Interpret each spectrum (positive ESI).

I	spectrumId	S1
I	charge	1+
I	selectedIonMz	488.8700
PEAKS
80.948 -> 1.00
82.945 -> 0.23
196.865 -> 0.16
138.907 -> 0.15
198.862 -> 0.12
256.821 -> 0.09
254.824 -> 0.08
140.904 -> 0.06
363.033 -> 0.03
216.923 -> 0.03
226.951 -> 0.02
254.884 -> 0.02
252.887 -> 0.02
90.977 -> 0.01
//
Likely inorganic or metal-containing ion. Estimated probability 0.80. Elutes at 0.6 min.

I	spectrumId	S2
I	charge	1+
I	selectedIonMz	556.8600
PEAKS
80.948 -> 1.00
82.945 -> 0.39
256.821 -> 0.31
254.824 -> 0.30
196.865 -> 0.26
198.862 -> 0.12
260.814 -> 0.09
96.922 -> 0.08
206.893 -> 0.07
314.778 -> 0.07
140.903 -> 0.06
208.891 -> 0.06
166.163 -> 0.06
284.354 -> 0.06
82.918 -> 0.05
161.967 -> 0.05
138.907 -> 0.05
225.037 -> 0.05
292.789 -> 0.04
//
Likely inorganic or metal-containing ion. Estimated probability 0.80. Elutes at 0.6 min.

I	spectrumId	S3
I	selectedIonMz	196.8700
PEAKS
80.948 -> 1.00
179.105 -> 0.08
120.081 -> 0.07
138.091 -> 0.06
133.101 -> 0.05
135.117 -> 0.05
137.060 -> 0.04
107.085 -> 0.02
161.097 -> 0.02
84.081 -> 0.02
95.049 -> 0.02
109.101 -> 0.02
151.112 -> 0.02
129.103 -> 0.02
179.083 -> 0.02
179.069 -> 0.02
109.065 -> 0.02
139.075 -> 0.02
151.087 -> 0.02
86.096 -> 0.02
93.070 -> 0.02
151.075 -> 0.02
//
Unassigned. Elutes at 0.6 min.

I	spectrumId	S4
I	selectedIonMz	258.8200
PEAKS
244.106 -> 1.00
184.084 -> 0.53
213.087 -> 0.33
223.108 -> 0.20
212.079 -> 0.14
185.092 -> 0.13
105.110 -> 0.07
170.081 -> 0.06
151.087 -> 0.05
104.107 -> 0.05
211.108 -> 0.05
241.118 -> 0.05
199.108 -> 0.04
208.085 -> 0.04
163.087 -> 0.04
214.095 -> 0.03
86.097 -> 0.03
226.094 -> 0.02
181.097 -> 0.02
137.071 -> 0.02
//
Tentative composition C4HCl6+. This scan alone may not settle the call. Elutes at 0.6 min.

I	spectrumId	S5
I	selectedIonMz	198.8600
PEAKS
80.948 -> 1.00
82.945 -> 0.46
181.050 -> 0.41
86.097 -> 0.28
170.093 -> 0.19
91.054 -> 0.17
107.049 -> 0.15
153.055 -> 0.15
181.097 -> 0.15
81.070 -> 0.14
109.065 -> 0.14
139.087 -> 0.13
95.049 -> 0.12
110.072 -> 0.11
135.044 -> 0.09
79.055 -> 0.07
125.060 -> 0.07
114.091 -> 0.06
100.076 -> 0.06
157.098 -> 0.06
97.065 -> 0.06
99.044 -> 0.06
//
Likely inorganic or metal-containing ion. This scan alone may not settle the call. Estimated probability 0.78. Elutes at 0.6 min.

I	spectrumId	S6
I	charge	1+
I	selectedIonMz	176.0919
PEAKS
84.045 -> 1.00 (C4H6NO+ (loss of C3H8O3))
116.071 -> 0.76 (C5H10NO2+ (loss of C2H4O2))
144.066 -> 0.51 (C6H10NO3+ (loss of CH4O))
159.065 -> 0.12 (C7H11O4+ (loss of NH3))
176.092 -> 0.10 (C7H14NO4+ (precursor))
102.055 -> 0.10 (C4H8NO2+ (loss of C3H6O2))
158.081 -> 0.10 (C7H12NO3+ (loss of H2O))
144.102 -> 0.06
125.003 -> 0.06
98.060 -> 0.04
127.039 -> 0.03
99.044 -> 0.02
106.992 -> 0.02
97.008 -> 0.01
95.013 -> 0.01
126.091 -> 0.01
158.003 -> 0.01
//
[M+H]+ of C7H13NO4; best candidate, uncertain: dimethyl 2-aminopentanedioate, COC(=O)CCC(N)C(=O)OC. Estimated probability 0.70. Elutes at 0.9 min.
Possible structures for C7H13NO4 [M+H]+ (probability): dimethyl 2-aminopentanedioate, COC(=O)CCC(N)C(=O)OC: 0.70 | other: 0.30

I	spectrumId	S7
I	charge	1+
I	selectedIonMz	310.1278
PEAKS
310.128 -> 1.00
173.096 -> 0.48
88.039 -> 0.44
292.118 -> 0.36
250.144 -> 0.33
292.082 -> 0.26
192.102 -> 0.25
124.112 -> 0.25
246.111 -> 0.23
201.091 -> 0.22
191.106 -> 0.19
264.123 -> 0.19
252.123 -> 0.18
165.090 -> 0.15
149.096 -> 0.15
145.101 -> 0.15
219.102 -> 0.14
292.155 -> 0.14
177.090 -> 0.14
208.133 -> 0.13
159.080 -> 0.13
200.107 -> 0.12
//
Reads as calcium adduct ion (CaC12H25NO4Na+). Estimated probability 0.54. Elutes at 2.8 min.

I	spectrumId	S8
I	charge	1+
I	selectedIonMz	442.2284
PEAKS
245.138 -> 1.00 (C12H21O5+)
139.075 -> 0.38 (C8H11O2+)
213.112 -> 0.16 (C11H17O4+)
93.070 -> 0.15 (C7H9+)
125.096 -> 0.11 (C8H13O+)
111.081 -> 0.10 (C7H11O+)
227.128 -> 0.08 (C12H19O4+)
95.086 -> 0.06 (C7H11+)
153.091 -> 0.05 (C9H13O2+)
184.073 -> 0.04
107.086 -> 0.04
121.065 -> 0.03
79.055 -> 0.02
81.070 -> 0.02
171.101 -> 0.02
83.086 -> 0.02
161.080 -> 0.02
97.101 -> 0.02
158.082 -> 0.01
97.029 -> 0.01
119.034 -> 0.01
111.044 -> 0.01
//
C18H36NO11+; most likely C18H32O11 as [M+NH4]+. No structure assigned. Estimated probability 0.83. Elutes at 3.1 min.

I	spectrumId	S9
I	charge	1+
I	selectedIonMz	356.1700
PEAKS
356.170 -> 1.00 (C17H26NO7+ (precursor))
338.158 -> 0.38
88.039 -> 0.31 (C3H6NO2+)
278.137 -> 0.24
338.123 -> 0.22
296.147 -> 0.20
320.112 -> 0.17
218.117 -> 0.16 (C13H16NO2+)
260.127 -> 0.14 (C15H18NO3+ (loss of C2H8O4))
200.106 -> 0.12
246.112 -> 0.11 (C14H16NO3+)
173.096 -> 0.11 (C12H13O+)
178.085 -> 0.11 (C10H12NO2+)
232.132 -> 0.11
311.158 -> 0.10
204.101 -> 0.10 (C12H14NO2+)
80.049 -> 0.10 (C5H6N+)
310.127 -> 0.10
339.108 -> 0.10
292.117 -> 0.10 (C15H18NO5+ (loss of C2H8O2))
205.121 -> 0.09
296.111 -> 0.09
//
C17H26NO7+; most likely C17H25NO7 as [M+H]+. No structure assigned. Class: Carboxylic acids and derivatives. Estimated probability 0.85. Elutes at 3.2 min.

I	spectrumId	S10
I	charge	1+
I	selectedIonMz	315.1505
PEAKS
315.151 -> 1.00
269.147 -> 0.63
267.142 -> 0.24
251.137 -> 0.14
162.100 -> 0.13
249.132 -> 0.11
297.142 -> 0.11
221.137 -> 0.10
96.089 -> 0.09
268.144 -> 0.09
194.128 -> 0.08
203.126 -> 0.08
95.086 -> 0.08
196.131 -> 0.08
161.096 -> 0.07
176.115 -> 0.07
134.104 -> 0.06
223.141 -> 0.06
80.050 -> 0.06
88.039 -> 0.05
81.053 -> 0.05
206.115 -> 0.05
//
Small ions: 95.086 C7H11+, 88.039 C3H6NO2+, 80.050 C5H6N+. Elutes at 3.3 min.

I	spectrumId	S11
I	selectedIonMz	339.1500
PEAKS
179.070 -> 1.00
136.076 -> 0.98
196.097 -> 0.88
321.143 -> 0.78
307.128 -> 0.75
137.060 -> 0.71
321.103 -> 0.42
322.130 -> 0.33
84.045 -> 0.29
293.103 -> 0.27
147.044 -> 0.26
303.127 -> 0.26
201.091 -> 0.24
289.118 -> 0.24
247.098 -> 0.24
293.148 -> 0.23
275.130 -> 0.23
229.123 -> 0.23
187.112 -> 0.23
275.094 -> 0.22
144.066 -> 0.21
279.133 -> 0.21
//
Small ions: 144.066 C6H10NO3+, 136.076 C8H10NO+, 84.045 C4H6NO+. Commonly read as 136.076 (tyrosine immonium), 84.045 (glutamate or glutamine fragment), though other structures fit. Elutes at 3.4 min.

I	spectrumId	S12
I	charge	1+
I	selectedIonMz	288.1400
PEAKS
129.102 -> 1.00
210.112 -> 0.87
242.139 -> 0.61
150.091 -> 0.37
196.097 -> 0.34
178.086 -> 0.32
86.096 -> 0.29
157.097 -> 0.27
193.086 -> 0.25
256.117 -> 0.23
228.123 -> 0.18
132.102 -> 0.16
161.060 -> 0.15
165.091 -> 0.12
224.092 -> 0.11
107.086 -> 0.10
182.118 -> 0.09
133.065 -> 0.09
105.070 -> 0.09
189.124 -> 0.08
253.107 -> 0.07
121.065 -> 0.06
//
Small ions: 150.091 C9H12NO+, 132.102 C6H14NO2+, 121.065 C8H9O+, 107.086 C8H11+, 105.070 C8H9+, 86.096 C5H12N+. Commonly read as 86.096 (leucine or isoleucine immonium), though other structures fit. Elutes at 3.4 min.

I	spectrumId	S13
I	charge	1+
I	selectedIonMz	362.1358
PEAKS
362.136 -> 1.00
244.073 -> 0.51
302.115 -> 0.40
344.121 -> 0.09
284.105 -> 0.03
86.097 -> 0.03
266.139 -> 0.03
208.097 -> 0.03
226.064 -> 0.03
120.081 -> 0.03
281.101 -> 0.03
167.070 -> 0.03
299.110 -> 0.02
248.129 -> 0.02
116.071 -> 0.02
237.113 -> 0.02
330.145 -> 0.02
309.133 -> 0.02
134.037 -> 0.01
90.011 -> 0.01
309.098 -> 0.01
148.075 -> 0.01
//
Mass differences fit C2H4O2 to 302.115. Small ions: 120.081 C8H10N+, 86.097 C5H12N+. Elutes at 3.6 min.

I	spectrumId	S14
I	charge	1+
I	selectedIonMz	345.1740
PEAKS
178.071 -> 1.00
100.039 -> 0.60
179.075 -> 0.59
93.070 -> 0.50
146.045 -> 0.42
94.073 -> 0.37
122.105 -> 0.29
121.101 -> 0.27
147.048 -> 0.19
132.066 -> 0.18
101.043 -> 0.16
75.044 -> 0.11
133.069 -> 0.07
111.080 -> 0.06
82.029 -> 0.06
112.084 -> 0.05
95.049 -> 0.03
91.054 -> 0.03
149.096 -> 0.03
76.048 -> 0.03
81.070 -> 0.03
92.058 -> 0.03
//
C16H26NO7+; most likely C16H25NO7 as [M+H]+. No structure assigned. The selected precursor is its M+1 isotope peak. Estimated probability 0.79. Elutes at 3.9 min.

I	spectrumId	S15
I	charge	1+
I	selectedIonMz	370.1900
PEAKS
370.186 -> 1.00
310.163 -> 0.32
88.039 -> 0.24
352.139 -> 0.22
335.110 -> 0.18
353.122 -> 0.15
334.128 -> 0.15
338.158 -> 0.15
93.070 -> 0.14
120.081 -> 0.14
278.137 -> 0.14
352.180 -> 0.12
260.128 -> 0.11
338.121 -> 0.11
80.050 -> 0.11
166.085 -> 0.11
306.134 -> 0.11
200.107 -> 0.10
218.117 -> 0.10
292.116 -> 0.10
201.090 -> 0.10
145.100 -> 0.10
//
Mass differences fit H2O to 352.180. Small ions: 120.081 C8H10N+, 93.070 C7H9+, 88.039 C3H6NO2+, 80.050 C5H6N+. Commonly read as 120.081 (phenylalanine immonium), though other structures fit. Elutes at 4.0 min.

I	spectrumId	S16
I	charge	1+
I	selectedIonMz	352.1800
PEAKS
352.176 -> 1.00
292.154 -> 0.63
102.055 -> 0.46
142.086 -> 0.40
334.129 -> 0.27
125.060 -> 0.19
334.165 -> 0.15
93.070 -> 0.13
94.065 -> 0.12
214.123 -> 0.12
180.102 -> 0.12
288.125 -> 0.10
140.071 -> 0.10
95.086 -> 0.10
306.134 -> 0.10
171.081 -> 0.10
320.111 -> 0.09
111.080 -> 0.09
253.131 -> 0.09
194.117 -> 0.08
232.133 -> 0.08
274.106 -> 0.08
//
Reads as calcium adduct ion (CaC17H30NO4+). Estimated probability 0.62. Elutes at 4.1 min.

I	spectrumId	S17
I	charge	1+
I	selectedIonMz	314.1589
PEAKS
250.144 -> 1.00 (C14H20NO3+ (loss of CH2O2 + H2O))
148.060 -> 0.92 (C5H10NO4+)
93.070 -> 0.66 (C7H9+)
296.113 -> 0.58
296.149 -> 0.55 (C15H22NO5+ (loss of H2O))
130.086 -> 0.50 (C6H12NO2+)
102.055 -> 0.46 (C4H8NO2+)
121.101 -> 0.44 (C9H13+)
268.155 -> 0.44 (C14H22NO4+ (loss of CH2O2))
236.128 -> 0.44 (C13H18NO3+ (loss of C2H6O3))
297.132 -> 0.35
282.097 -> 0.34
279.123 -> 0.29 (C15H19O5+ (loss of H2O + NH3))
250.108 -> 0.27
141.102 -> 0.27
218.118 -> 0.23 (C13H16NO2+ (loss of C2H8O4))
233.117 -> 0.22 (C14H17O3+ (loss of CH7NO3))
135.081 -> 0.21 (C9H11O+)
264.122 -> 0.21 (C14H18NO4+ (loss of CH6O2))
173.096 -> 0.21 (C12H13O+)
75.044 -> 0.21 (C3H7O2+)
86.096 -> 0.21 (C5H12N+)
//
Tentative composition C15H24NO6+. Estimated probability 0.68. Elutes at 4.1 min.

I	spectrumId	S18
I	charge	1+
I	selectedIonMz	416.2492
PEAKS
117.055 -> 1.00 (C5H9O3+)
89.060 -> 0.31 (C4H9O2+)
133.086 -> 0.20 (C6H13O3+)
161.081 -> 0.09 (C7H13O4+)
399.222 -> 0.08 (C17H35O10+ (loss of NH3))
177.112 -> 0.05 (C8H17O4+)
381.111 -> 0.04
335.112 -> 0.04
381.162 -> 0.04
416.245 -> 0.04 (C17H38NO10+ (precursor))
87.044 -> 0.03
104.107 -> 0.03
363.145 -> 0.03
353.123 -> 0.03
345.134 -> 0.03
317.139 -> 0.03
363.107 -> 0.02
303.123 -> 0.02
317.101 -> 0.02
289.109 -> 0.02
398.180 -> 0.02
187.111 -> 0.02
//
[M+NH4]+ of C17H34O10; a weak lead is COC(=O)COCCOCCOCCOCCOCCOCCOCCO or something close to it. Class: Carboxylic acids and derivatives. Estimated probability 0.52. Elutes at 4.3 min.
Possible structures for C17H34O10 [M+NH4]+ (probability): COC(=O)COCCOCCOCCOCCOCCOCCOCCO: 0.38 | other: 0.62

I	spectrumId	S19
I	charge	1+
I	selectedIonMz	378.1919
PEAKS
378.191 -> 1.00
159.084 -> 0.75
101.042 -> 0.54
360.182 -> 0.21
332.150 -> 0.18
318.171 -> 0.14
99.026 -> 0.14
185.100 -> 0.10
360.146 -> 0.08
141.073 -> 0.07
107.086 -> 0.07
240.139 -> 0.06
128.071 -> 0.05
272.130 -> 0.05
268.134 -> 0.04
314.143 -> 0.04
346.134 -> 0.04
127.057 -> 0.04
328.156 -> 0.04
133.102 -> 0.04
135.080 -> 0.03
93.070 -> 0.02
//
Mass differences fit H2O to 360.182, C2H6O to 332.150, C2H4O2 to 318.171. Small ions: 133.102 C10H13+, 128.071 C6H10NO2+, 107.086 C8H11+. Elutes at 4.3 min.

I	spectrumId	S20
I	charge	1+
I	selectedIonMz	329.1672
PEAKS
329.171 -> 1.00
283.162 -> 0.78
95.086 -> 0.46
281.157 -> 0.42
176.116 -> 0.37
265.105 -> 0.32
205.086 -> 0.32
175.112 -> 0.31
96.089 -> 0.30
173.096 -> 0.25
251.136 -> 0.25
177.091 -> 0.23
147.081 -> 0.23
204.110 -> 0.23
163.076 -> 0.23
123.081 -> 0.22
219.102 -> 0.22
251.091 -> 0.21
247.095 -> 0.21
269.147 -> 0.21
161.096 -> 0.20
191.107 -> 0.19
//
Mass differences fit CH2O2 to 283.162, C2H4O2 to 269.147. Small ions: 123.081 C8H11O+, 95.086 C7H11+. Elutes at 4.4 min.

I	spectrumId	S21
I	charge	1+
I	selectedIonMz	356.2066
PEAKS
252.123 -> 1.00 (C13H18NO4+)
324.181 -> 0.56 (C17H26NO5+ (loss of CH4O))
192.102 -> 0.25 (C11H14NO2+)
208.119 -> 0.20
132.081 -> 0.12 (C9H10N+)
178.086 -> 0.10 (C10H12NO2+)
195.102 -> 0.09 (C11H15O3+)
157.050 -> 0.09 (C7H9O4+)
94.065 -> 0.07 (C6H8N+)
220.097 -> 0.07
250.129 -> 0.07 (C10H20NO6+)
173.096 -> 0.06 (C12H13O+)
321.133 -> 0.04
201.091 -> 0.04
339.145 -> 0.04
165.091 -> 0.04
237.148 -> 0.04
310.165 -> 0.03
160.076 -> 0.03
80.050 -> 0.03
338.165 -> 0.03
88.039 -> 0.03
//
C18H30NO6+; most likely C18H29NO6 as [M+H]+. No structure assigned. Estimated probability 0.81. Elutes at 4.6 min.

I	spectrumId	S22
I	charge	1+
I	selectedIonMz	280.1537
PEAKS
280.154 -> 1.00 (C15H22NO4+ (precursor))
181.105 -> 0.43
95.086 -> 0.27 (C7H11+)
180.102 -> 0.26 (C10H14NO2+)
121.084 -> 0.26
120.081 -> 0.26 (C8H10N+)
80.050 -> 0.22 (C5H6N+)
220.133 -> 0.21 (C13H18NO2+ (loss of C2H4O2))
202.123 -> 0.20 (C13H16NO+ (loss of C2H6O3))
191.107 -> 0.19 (C12H15O2+ (loss of C3H7NO2))
248.129 -> 0.16 (C14H18NO3+ (loss of CH4O))
262.108 -> 0.13
88.039 -> 0.12 (C3H6NO2+)
262.142 -> 0.12
119.085 -> 0.12 (C9H11+)
145.102 -> 0.10
234.148 -> 0.10 (C14H20NO2+ (loss of CH2O2))
248.091 -> 0.09
234.112 -> 0.09
94.065 -> 0.09 (C6H8N+)
105.070 -> 0.08 (C8H9+)
131.086 -> 0.08 (C10H11+)
//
Composition C15H22NO4+; not identified further. May be an in-source fragment. Estimated probability 1.00. Elutes at 4.7 min.

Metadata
Source given for the study: environmental samples
MS platform: Q Exactive
Study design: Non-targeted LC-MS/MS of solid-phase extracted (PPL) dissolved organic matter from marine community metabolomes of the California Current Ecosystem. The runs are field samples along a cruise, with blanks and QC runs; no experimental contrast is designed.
Material: seawater dissolved organic matter
Latitude and longitude as deposited: 34.85 N, 121.55 W
Method: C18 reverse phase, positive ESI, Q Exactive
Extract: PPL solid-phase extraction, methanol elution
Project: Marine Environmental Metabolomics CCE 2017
